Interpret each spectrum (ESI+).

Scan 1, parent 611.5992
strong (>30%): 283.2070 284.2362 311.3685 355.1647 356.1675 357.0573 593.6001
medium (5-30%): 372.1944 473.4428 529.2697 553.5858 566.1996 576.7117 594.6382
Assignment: Best ion formula, uncertain: C39H79O4+. This scan alone may not settle the call. tR 26.1 min.

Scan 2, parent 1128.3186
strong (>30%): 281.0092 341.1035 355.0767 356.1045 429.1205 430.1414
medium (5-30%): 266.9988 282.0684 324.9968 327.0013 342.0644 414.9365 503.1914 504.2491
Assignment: Reads as siloxane background ion. This scan alone may not settle the call. Estimated probability 0.93. tR 25.7 min.

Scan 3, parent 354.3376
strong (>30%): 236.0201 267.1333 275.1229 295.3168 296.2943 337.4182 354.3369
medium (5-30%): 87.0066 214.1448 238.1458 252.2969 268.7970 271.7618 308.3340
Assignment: Best ion formula, uncertain: C22H44NO2+. Much of the strong signal is not assigned to this ion. tR 26.5 min.

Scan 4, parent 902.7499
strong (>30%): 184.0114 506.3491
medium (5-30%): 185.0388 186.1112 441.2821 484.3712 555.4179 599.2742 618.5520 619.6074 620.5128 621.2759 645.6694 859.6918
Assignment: Best ion formula, uncertain: C52H103NO8P+. What was isolated is the M+2 isotope of that ion. tR 26.0 min.

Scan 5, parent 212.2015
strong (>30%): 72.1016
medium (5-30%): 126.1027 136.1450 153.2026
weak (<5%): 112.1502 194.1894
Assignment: Best ion formula, uncertain: C13H26NO+. Much of the strong signal is not assigned to this ion. tR 26.1 min.

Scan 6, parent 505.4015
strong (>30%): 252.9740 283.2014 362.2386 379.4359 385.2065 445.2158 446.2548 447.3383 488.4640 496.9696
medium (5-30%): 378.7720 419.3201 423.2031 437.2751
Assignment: Best ion formula, uncertain: C30H53N2O4+. This scan alone may not settle the call. Much of the strong signal is not assigned to this ion. tR 26.4 min.

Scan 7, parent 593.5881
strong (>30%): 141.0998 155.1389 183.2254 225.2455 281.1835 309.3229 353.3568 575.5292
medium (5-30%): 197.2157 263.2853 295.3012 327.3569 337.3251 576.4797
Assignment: Best ion formula, uncertain: C39H77O3+. This ion alone may not settle the call. Much of the strong signal is not assigned to this ion. tR 26.1 min.

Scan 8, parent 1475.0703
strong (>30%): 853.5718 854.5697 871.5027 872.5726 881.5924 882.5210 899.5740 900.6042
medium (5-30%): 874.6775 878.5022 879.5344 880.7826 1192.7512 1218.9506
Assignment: Best ion formula, uncertain: C81H154NO17P2+. This scan alone may not settle the call. Much of the strong signal is not assigned to this ion. tR 26.0 min.

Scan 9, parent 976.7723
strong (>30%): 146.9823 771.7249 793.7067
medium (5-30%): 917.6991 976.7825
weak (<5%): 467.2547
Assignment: A weak lead: PC 48:2, C56H108NO8P, [M+Na]+. Estimated probability 0.61. tR 26.6 min.
Assigned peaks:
976.7825 C56H108NNaO8P+ (precursor)
917.6991 C53H99NaO8P+ (C3H9N lost)
146.9823 C2H5NaO4P+

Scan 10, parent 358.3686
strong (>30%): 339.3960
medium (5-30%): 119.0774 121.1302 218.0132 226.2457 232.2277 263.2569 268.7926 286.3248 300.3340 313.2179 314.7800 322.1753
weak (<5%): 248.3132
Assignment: Best ion formula, uncertain: C22H48NO2+. tR 26.6 min.

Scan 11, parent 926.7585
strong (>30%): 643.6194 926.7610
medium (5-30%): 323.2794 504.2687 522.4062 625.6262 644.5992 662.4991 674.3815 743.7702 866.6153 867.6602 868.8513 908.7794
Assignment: Best ion formula, uncertain: C54H105NO8P+. This ion alone may not settle the call. tR 25.9 min.

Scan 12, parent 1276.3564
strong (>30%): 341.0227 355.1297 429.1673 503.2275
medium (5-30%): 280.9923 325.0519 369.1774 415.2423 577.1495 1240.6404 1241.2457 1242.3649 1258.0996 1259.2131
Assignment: Reads as siloxane background ion. This scan alone may not settle the call. Estimated probability 0.93. tR 26.4 min.

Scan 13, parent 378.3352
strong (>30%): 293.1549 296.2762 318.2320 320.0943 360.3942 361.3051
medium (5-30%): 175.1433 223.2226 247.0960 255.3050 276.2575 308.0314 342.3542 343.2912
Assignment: Best ion formula, uncertain: C22H45NNaO2+. This ion alone may not settle the call. Much of the strong signal is not assigned to this ion. tR 26.5 min.

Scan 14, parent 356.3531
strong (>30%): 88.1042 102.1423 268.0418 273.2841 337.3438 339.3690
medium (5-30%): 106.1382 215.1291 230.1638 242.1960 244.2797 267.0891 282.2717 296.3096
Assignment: Composition C22H46NO2+; not identified further. Much of the strong signal is not assigned to this ion. tR 26.0 min.

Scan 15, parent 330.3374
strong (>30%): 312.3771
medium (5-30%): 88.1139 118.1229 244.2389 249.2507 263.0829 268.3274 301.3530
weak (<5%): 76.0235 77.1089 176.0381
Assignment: Best ion formula, uncertain: C20H44NO2+. Much of the strong signal is not assigned to this ion. tR 25.7 min.

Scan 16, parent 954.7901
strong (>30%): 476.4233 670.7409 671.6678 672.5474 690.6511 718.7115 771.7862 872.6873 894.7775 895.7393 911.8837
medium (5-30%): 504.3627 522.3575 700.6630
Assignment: Best ion formula, uncertain: C56H109NO8P+. This ion alone may not settle the call. tR 26.7 min.

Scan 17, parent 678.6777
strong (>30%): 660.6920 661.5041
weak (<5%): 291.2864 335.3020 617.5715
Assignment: Best ion formula, uncertain: C44H88NO3+. This scan alone may not settle the call. Much of the strong signal is not assigned to this ion. tR 26.2 min.

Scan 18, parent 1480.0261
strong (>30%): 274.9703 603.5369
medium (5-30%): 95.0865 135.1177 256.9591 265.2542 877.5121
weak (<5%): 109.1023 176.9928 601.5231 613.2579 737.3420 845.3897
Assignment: Ion C81H150NaO17P2+, likely [M+Na]+ of C81H150O17P2; structure open. Class: Glycerophospholipids. Estimated probability 0.72. tR 26.0 min.
Assigned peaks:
274.9703 C3H10NaO9P2+
265.2542 C18H33O+
256.9591 C3H8NaO8P2+
176.9928 C3H7NaO5P+
135.1177 C10H15+
109.1023 C8H13+
95.0865 C7H11+

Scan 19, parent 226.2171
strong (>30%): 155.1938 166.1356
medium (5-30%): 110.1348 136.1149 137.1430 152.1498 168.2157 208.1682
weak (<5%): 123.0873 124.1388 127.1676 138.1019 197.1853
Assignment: Best ion formula, uncertain: C14H28NO+. Much of the strong signal is not assigned to this ion. tR 26.3 min.

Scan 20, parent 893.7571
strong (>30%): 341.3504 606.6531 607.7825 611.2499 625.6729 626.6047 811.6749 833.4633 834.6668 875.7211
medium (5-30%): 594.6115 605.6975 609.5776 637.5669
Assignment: Composition C53H101N2O8+; not identified further. This ion alone may not settle the call. tR 25.9 min.

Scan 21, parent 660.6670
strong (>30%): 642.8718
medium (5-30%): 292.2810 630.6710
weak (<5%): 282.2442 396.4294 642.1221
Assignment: Best ion formula, uncertain: C44H86NO2+. This scan alone may not settle the call. Much of the strong signal is not assigned to this ion. tR 26.2 min.

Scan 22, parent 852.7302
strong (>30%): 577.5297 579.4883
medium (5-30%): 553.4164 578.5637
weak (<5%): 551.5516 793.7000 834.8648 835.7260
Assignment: Composition C51H98NO8+; not identified further. This scan alone may not settle the call. tR 25.9 min.

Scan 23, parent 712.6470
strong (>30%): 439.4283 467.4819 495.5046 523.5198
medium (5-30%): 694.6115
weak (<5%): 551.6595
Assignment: Best ion formula, uncertain: C43H86NO6+. This scan alone may not settle the call. tR 26.1 min.

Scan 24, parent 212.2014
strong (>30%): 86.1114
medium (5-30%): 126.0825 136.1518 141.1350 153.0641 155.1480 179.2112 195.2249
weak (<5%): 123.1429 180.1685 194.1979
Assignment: Best ion formula, uncertain: C13H26NO+. Much of the strong signal is not assigned to this ion. tR 26.6 min.

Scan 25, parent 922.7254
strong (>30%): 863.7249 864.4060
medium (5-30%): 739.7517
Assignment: Probably PC 44:1, C52H102NO8P, as [M+Na]+. This ion alone may not settle the call. Estimated probability 0.79. tR 26.0 min.
Assigned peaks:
863.7249 C51H101NaO6P+ (CHNO2 lost)

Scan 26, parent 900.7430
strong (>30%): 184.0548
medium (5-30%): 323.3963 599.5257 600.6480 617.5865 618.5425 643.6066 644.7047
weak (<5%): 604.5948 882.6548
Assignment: Best ion formula, uncertain: C52H103NO8P+. This scan alone may not settle the call. tR 25.9 min.

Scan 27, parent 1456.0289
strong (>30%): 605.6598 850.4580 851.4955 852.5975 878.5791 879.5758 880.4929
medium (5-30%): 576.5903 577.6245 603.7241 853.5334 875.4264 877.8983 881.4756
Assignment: Best ion formula, uncertain: C81H149O17P2+. This ion alone may not settle the call. Much of the strong signal is not assigned to this ion. tR 25.7 min.

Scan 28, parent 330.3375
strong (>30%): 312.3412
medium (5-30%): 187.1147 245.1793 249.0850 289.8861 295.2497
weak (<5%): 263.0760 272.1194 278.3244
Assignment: Best ion formula, uncertain: C20H44NO2+. Much of the strong signal is not assigned to this ion. tR 26.3 min.

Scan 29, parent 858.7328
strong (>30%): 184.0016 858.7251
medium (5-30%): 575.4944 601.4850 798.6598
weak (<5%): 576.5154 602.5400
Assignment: Probably PC O-42:1, C50H100NO7P, as [M+H]+. This scan alone may not settle the call. Estimated probability 0.78. tR 25.8 min.
Assigned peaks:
858.7251 C50H101NO7P+ (precursor)
184.0016 C3H7NO6P+

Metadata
Source: Homo sapiens
Mass spectrometer: LTQ Orbitrap Velos
Preparation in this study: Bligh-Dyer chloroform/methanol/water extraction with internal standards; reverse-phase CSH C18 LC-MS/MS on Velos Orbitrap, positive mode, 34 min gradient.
Sample: material: cells; treatment: viral protein NSP5 plasmid; strain: HEK293T; time: 48 h
Dataset: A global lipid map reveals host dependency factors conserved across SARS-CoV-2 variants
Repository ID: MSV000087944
